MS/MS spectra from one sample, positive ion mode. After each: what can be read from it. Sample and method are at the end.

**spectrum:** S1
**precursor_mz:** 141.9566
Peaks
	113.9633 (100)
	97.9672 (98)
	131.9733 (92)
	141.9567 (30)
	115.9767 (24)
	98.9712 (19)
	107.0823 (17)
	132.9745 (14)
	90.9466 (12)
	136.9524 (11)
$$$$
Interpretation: Reads as inorganic or metal-containing ion. tR 11.9 min.

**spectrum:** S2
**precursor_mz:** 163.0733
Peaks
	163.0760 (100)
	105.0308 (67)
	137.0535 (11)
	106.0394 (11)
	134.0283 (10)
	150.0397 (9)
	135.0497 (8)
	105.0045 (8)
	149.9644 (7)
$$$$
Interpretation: Formula: undetermined. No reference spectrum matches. tR 11.9 min.

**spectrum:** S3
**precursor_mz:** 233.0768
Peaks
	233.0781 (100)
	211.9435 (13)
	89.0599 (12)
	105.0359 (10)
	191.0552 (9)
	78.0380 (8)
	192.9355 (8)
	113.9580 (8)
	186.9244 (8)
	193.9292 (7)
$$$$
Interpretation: Tentative composition C11H14NaO4+. A better scan would help confirm this. tR 11.9 min.

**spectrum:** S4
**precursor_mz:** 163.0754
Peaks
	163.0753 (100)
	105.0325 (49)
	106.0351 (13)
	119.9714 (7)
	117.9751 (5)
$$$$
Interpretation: Likely formula C10H10O2 ([M+H]+, ion C10H11O2+). tR 12.1 min.
Candidates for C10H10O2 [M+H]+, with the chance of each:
Allyl benzoate, C=CCOC(=O)c1ccccc1, p=0.34
Benzoylacetone, CC(=O)CC(=O)c1ccccc1, p=0.12
1-(7-methoxycyclohepta-1,3,4,6-tetraen-1-yl)ethanone, COC1=CC=C=CC=C1C(C)=O, p=0.06
other, p=0.48
Assigned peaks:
105.0325 C7H5O+
163.0753 C10H11O2+ (precursor)

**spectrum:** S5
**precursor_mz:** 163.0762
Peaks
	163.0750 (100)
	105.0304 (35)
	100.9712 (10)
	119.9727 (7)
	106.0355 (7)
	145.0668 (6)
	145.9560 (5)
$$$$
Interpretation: Ion formula C10H11O2+; adduct and structure open. A better scan would help confirm this. tR 12.1 min.

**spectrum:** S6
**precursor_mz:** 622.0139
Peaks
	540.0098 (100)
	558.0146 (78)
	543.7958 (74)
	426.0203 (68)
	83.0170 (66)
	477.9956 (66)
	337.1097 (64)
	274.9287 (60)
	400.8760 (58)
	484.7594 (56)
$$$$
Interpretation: Reads as inorganic or metal-containing ion. tR 12.2 min.

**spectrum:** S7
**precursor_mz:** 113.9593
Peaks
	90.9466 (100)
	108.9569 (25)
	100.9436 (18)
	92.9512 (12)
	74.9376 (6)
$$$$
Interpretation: Reads as inorganic or metal-containing ion. tR 12.2 min.

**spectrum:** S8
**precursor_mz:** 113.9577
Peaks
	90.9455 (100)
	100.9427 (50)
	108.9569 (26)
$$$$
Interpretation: Reads as inorganic or metal-containing ion. A better scan would help confirm this. tR 12.3 min.

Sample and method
Organism: Homo sapiens
Acquired on: maXis
Material: feces
Title: Danone fermentation study
Keywords: fecal, fermentation, fermented foods
Accession: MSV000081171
